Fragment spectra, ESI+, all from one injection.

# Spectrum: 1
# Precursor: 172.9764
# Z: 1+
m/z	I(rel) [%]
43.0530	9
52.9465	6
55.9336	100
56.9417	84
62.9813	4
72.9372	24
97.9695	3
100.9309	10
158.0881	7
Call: Likely inorganic or metal-containing ion. tR 4.9 min.

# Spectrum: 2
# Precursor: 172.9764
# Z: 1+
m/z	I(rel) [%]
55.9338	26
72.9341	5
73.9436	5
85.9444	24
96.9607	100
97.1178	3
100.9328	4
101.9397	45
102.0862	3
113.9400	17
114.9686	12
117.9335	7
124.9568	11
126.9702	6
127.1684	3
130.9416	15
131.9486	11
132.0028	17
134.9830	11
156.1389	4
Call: Likely inorganic or metal-containing ion. tR 4.9 min.

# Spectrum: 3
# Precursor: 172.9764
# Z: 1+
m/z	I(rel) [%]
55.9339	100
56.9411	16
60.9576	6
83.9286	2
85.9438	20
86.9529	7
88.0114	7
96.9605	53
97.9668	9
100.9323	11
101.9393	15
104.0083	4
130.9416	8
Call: Likely inorganic or metal-containing ion. tR 4.9 min.

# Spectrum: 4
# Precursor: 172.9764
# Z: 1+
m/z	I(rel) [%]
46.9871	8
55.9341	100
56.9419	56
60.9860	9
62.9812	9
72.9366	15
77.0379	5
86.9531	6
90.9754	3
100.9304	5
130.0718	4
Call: Likely inorganic or metal-containing ion. tR 4.9 min.

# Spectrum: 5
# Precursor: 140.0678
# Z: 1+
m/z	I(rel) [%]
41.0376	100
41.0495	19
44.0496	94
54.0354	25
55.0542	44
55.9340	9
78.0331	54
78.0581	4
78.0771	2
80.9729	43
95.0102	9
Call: Best ion formula, uncertain: C5H11NNaO2+. A better scan would help confirm this. tR 4.9 min.
Ranked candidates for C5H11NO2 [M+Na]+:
- Amyl nitrite, CC(C)CCON=O (0.15)
- none of these (0.85)
Annotated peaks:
- 41.0376 C3H5+ (loss of C2H6NNaO2)
- 44.0496 C2H6N+ (loss of C3H5NaO2)
- 55.0542 C4H7+ (loss of CH4NNaO2)
- 95.0102 C3H4NaO2+ (loss of C2H7N)

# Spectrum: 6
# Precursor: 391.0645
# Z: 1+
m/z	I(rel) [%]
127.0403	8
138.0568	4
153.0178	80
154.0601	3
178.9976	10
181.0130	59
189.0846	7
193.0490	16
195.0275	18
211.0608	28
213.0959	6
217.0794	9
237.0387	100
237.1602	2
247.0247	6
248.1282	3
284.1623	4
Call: Best ion formula, uncertain: C18H15O10+. tR 4.9 min.
Annotated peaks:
- 153.0178 C7H5O4+
- 181.0130 C8H5O5+
- 193.0490 C10H9O4+ (loss of C8H6O6)
- 195.0275 C9H7O5+ (loss of C9H8O5)
- 211.0608 C10H11O5+ (loss of C8H4O5)
- 237.0387 C11H9O6+ (loss of C7H6O4)
- 247.0247 C12H7O6+ (loss of C6H8O4)

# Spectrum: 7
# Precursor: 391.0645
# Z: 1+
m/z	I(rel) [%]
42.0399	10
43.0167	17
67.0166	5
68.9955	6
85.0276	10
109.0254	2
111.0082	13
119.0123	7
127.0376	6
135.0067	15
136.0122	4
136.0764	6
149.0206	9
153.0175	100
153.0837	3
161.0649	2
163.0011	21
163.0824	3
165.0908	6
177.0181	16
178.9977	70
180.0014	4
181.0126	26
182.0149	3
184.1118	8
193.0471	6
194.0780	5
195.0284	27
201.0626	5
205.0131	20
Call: Best ion formula, uncertain: C18H15O10+. tR 4.9 min.
Annotated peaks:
- 43.0167 C2H3O+
- 67.0166 C4H3O+
- 85.0276 C4H5O2+
- 111.0082 C5H3O3+
- 127.0376 C6H7O3+
- 153.0175 C7H5O4+
- 177.0181 C9H5O4+
- 181.0126 C8H5O5+
- 195.0284 C9H7O5+ (loss of C9H8O5)

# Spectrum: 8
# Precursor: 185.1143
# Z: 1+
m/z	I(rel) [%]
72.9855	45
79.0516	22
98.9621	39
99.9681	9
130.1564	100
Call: Likely inorganic or metal-containing ion. A better scan would help confirm this. tR 4.9 min.

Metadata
Source: Aspergillus section Flavi
Acquired on: Agilent Quadrupole Time-of-Flight LC/MS
Extract: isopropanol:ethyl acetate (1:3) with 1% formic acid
Medium: Czapek yeast agar (CYA)
Material: agar culture plugs
Time: 7 days
Project: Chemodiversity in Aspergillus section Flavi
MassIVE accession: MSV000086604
